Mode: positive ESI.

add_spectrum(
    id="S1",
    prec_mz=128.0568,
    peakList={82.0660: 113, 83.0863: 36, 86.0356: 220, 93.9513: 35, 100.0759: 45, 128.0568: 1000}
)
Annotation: Ion C3H6N5O+, likely [M+H]+ of C3H5N5O; structure open. Retention 12.8 min.

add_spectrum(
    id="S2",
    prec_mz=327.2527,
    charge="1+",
    peakList={52.0644: 48, 57.0708: (1000, "C4H9+"), 67.0550: (115, "C5H7+"), 74.9894: 51, 109.1017: (160, "C8H13+"), 127.1116: (367, "C8H15O+"), 200.8744: 61, 327.2530: (443, "C19H35O4+ (precursor)")}
)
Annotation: Ion formula probably C19H35O4+. Retention 12.8 min.

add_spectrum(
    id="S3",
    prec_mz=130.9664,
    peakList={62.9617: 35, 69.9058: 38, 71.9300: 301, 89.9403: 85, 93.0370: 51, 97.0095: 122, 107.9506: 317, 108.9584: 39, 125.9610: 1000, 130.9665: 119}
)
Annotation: Reads as inorganic or metal-containing ion. (p = 0.80). Retention 12.8 min.

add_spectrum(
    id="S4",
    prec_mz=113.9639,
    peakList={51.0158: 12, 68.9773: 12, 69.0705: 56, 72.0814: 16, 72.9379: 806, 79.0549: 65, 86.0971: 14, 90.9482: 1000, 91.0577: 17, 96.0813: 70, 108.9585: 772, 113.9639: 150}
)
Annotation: Likely iron adduct ion: FeC2H4NO+. (p = 0.97). Retention 12.9 min.

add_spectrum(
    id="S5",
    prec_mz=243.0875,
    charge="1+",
    peakList={58.0300: 21, 92.0101: 32, 110.9567: 24, 156.8679: 29, 172.0866: (174, "C10H10N3+ loss of C2HNO2"), 216.0768: (217, "C11H10N3O2+ loss of HCN"), 243.0872: (1000, "C12H11N4O2+ (precursor)")}
)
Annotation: [M+H]+ of C12H10N4O2; best candidate, uncertain: lumichrome, Cc1cc2nc3[nH]c(=O)[nH]c(=O)c3nc2cc1C. Class: Pteridines and derivatives. (p = 0.55). Retention 12.9 min.
Possible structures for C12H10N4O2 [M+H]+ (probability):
lumichrome, Cc1cc2nc3[nH]c(=O)[nH]c(=O)c3nc2cc1C: 55%
Cc1cc(C)c2nc3c(=O)[nH][nH]c(=O)c3nc2c1: 15%
6,9-dimethyl-1H-benzo[g]pteridine-2,4-dione, Cc1ccc(C)c2nc3c(=O)[nH]c(=O)[nH]c3nc12: 8%
7,9-dimethyl-1H-benzo[g]pteridine-2,4-dione, Cc1cc(C)c2nc3[nH]c(=O)[nH]c(=O)c3nc2c1: 3%
something else: 19%

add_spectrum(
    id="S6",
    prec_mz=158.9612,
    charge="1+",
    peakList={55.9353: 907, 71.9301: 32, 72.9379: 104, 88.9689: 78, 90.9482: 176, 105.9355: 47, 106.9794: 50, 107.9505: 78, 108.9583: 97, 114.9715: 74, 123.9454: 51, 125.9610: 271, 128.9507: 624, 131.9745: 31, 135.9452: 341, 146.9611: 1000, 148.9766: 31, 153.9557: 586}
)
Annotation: Reads as inorganic or metal-containing ion. (p = 0.80). Retention 12.9 min.

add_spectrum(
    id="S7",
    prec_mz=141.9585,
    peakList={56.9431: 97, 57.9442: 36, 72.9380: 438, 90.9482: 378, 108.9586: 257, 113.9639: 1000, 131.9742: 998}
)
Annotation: Reads as inorganic or metal-containing ion. (p = 0.80). Retention 12.9 min.

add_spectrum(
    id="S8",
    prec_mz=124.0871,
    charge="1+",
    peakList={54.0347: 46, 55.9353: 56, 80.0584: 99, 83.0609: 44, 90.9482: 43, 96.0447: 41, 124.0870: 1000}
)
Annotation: Ion formula probably C6H10N3+. A better scan would help confirm this. Retention 13.0 min.

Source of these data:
MS platform: Q Exactive
This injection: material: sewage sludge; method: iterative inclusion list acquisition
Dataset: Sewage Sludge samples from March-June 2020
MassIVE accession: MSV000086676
